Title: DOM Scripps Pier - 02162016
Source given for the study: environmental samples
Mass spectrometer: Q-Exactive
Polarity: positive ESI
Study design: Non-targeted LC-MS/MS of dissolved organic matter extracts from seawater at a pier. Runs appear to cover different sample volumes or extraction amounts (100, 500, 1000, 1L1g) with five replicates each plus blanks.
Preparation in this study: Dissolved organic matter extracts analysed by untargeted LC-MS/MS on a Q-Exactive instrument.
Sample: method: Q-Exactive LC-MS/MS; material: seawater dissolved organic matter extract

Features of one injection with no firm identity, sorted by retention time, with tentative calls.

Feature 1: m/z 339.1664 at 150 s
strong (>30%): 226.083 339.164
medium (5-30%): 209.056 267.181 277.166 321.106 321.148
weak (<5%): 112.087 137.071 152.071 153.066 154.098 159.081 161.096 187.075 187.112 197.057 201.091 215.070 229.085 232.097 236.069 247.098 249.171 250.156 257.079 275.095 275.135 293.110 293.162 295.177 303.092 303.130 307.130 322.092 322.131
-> Low-mass fragments fit 154.098 C7H12N3O+, 153.066 C7H9N2O2+, 137.071 C7H9N2O+, 112.087 C5H10N3+. Formula candidates: C15H23N4O5+ 0.42. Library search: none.

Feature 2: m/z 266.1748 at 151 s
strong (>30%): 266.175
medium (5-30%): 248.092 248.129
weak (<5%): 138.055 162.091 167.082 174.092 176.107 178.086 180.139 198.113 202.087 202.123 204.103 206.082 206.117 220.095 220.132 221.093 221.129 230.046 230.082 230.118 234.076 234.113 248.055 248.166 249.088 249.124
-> Composition C15H24NO3+; not identified further.

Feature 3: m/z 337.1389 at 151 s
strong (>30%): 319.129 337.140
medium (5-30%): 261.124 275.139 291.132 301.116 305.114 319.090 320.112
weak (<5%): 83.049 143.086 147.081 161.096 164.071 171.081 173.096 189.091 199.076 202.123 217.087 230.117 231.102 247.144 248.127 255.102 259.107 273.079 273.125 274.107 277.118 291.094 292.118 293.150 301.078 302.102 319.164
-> Ion formula probably C16H21N2O6+.
Fragment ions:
  337.140 C16H21N2O6+ precursor
  320.112 C16H18NO6+ loss of NH3
  319.129 C16H19N2O5+ loss of H2O
  305.114 C15H17N2O5+ loss of CH4O
  302.102 C16H16NO5+ loss of H2O + NH3
  293.150 C15H21N2O4+ loss of CO2
  292.118 C15H18NO5+ loss of CH3NO
  277.118 C14H17N2O4+ loss of C2H4O2
  275.139 C15H19N2O3+ loss of CH2O3
  274.107 C15H16NO4+ loss of CH5NO2
  261.124 C14H17N2O3+ loss of C2H4O3
  247.144 C14H19N2O2+ loss of C2H2O4
  231.102 C14H15O3+ loss of C2H6N2O3
  230.117 C14H16NO2+ loss of C2H5NO4
  217.087 C13H13O3+ loss of C3H8N2O3
  202.123 C13H16NO+ loss of C3H5NO5
  199.076 C13H11O2+ loss of C3H10N2O4
  189.091 C12H13O2+ loss of C4H8N2O4
  173.096 C12H13O+ loss of C4H8N2O5
  171.081 C12H11O+ loss of C4H10N2O5
  164.071 C9H10NO2+ loss of C7H11NO4
  161.096 C11H13O+ loss of C5H8N2O5
  147.081 C10H11O+ loss of C6H10N2O5
  143.086 C11H11+ loss of C5H10N2O6
  83.049 C5H7O+

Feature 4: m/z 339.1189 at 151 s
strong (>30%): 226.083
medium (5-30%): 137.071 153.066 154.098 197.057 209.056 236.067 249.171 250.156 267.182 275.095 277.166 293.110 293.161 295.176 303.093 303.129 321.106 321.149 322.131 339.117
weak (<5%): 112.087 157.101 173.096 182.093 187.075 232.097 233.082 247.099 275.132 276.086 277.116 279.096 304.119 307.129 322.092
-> Low-mass fragments fit 154.098 C7H12N3O+, 153.066 C7H9N2O2+, 137.071 C7H9N2O+. No confident formula. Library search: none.

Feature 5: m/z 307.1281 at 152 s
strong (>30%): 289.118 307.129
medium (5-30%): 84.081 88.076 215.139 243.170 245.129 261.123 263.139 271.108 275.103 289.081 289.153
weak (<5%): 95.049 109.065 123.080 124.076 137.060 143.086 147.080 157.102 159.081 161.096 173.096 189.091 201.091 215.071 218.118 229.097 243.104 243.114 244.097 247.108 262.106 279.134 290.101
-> Ion formula probably C15H19N2O5+.
Fragment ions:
  307.129 C15H19N2O5+ precursor
  289.118 C15H17N2O4+ loss of H2O
  279.134 C14H19N2O4+ loss of CO
  275.103 C14H15N2O4+ loss of CH4O
  271.108 C15H15N2O3+ loss of 2 H2O
  263.139 C14H19N2O3+ loss of CO2
  261.123 C14H17N2O3+ loss of CH2O2
  247.108 C13H15N2O3+ loss of C2H4O2
  245.129 C14H17N2O2+ loss of CH2O3
  244.097 C14H14NO3+ loss of CH5NO2
  243.114 C14H15N2O2+ loss of CH2O2 + H2O
  229.097 C13H13N2O2+ loss of C2H6O3
  218.118 C13H16NO2+ loss of C2H3NO3
  215.071 C13H11O3+ loss of C2H8N2O2
  201.091 C13H13O2+ loss of C2H6N2O3
  189.091 C12H13O2+ loss of C3H6N2O3
  173.096 C12H13O+ loss of C3H6N2O4
  161.096 C11H13O+ loss of C4H6N2O4
  159.081 C11H11O+ loss of C4H8N2O4
  157.102 C12H13+ loss of C3H6N2O5
  147.080 C10H11O+ loss of C5H8N2O4
  143.086 C11H11+ loss of C4H8N2O5
  137.060 C8H9O2+ loss of C7H10N2O3
  124.076 C7H10NO+ loss of C8H9NO4
  123.080 C8H11O+ loss of C7H8N2O4
  109.065 C7H9O+ loss of C8H10N2O4
  95.049 C6H7O+
  88.076 C4H10NO+
  84.081 C5H10N+

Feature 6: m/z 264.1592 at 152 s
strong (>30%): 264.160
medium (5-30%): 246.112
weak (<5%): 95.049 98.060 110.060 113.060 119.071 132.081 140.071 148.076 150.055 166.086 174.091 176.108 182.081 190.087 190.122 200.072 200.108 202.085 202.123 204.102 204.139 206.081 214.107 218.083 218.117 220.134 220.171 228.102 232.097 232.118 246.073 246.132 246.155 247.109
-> Ion formula probably C15H22NO3+.

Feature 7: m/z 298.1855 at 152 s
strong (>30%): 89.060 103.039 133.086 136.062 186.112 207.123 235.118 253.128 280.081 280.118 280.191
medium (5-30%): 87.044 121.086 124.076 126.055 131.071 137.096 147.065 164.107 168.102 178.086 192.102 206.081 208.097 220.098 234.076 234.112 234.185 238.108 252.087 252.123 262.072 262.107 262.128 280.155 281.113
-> Ion formula probably C12H28NO7+.
Fragment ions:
  253.128 C10H21O7+ loss of C2H7N
  235.118 C10H19O6+ loss of C2H9NO
  207.123 C9H19O5+ loss of C3H9NO2
  186.112 C9H16NO3+ loss of C3H12O4
  168.102 C9H14NO2+ loss of C3H14O5
  164.107 C10H14NO+ loss of C2H14O6
  147.065 C6H11O4+ loss of C6H17NO3
  137.096 C9H13O+ loss of C3H15NO6
  133.086 C6H13O3+ loss of C6H15NO4
  131.071 C6H11O3+ loss of C6H17NO4
  126.055 C6H8NO2+ loss of C6H20O5
  124.076 C7H10NO+ loss of C5H18O6
  121.086 C5H13O3+ loss of C7H15NO4
  103.039 C4H7O3+ loss of C8H21NO4
  89.060 C4H9O2+
  87.044 C4H7O2+

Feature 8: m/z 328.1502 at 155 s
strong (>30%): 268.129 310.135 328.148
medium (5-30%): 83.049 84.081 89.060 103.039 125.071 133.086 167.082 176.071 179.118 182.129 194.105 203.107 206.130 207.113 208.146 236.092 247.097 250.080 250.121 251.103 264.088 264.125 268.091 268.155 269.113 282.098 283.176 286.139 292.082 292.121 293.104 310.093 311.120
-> Losses from the precursor: C2H2O to 286.139, C2H4O2 to 268.129, C8H13NO5 to 125.071. Low-mass fragments fit 167.082 C8H11N2O2+, 133.086 C6H13O3+, 125.071 C6H9N2O+, 103.039 C4H7O3+, 89.060 C4H9O2+, 84.081 C5H10N+, 83.049 C5H7O+. No confident formula. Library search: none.

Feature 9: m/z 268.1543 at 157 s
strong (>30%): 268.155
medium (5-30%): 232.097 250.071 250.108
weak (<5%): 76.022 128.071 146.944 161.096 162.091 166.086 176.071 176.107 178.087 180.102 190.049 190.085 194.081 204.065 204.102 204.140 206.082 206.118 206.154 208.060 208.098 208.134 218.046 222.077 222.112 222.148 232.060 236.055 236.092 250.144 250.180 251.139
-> Composition C14H22NO4+; not identified further.

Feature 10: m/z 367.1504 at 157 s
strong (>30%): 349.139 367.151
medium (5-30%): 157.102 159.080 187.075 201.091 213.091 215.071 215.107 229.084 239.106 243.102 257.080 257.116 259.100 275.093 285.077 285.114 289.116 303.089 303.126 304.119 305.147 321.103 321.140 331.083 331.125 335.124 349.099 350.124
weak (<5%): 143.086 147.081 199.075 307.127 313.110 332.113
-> Losses from the precursor: NH3 to 350.124, H2O to 349.139, CH4O to 335.124, H2O + NH3 to 332.113. Low-mass fragments fit 157.102 C12H13+, 143.086 C11H11+. No confident formula. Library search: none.

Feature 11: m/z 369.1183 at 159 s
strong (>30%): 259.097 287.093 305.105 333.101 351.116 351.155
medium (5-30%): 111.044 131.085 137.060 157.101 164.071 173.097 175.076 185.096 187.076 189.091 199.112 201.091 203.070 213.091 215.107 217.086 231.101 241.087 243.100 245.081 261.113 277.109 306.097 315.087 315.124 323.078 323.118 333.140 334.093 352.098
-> Losses from the precursor: 3 H2O to 315.087. Low-mass fragments fit 157.101 C12H13+, 131.085 C10H11+, 111.044 C6H7O2+. No confident formula. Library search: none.

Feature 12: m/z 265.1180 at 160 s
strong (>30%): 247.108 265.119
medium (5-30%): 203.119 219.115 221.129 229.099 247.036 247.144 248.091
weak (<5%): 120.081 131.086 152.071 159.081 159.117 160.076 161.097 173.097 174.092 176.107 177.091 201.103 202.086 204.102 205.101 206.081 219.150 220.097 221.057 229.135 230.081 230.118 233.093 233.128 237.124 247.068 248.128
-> Composition C13H17N2O4+; not identified further.

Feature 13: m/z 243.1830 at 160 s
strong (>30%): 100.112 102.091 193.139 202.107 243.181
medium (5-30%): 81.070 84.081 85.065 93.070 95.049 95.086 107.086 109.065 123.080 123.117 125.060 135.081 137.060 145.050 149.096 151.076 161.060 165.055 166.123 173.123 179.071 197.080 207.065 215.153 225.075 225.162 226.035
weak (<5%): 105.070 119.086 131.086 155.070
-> Low-mass fragments fit 166.123 C10H16NO+, 123.117 C9H15+, 107.086 C8H11+, 102.091 C5H12NO+, 100.112 C6H14N+, 95.086 C7H11+, 93.070 C7H9+, 84.081 C5H10N+, 81.070 C6H9+. No confident formula. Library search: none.

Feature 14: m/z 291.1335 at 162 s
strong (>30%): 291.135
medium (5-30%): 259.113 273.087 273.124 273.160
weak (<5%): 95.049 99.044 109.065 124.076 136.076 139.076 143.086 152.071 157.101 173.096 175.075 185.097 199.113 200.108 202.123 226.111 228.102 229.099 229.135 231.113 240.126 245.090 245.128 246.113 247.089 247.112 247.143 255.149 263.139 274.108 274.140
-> Ion formula probably C15H19N2O4+.

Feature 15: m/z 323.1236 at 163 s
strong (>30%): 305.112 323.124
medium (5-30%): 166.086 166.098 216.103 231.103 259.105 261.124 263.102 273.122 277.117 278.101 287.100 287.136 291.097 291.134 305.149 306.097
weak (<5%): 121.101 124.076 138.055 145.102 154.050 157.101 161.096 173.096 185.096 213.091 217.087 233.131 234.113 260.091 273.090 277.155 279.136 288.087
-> Composition C15H19N2O6+; not identified further.

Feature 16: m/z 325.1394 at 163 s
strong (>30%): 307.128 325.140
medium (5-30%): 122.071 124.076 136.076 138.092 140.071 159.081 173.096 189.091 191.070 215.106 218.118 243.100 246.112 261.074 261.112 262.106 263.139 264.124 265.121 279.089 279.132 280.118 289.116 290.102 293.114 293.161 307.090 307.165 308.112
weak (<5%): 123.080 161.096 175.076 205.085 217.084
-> Composition C15H21N2O6+; not identified further.
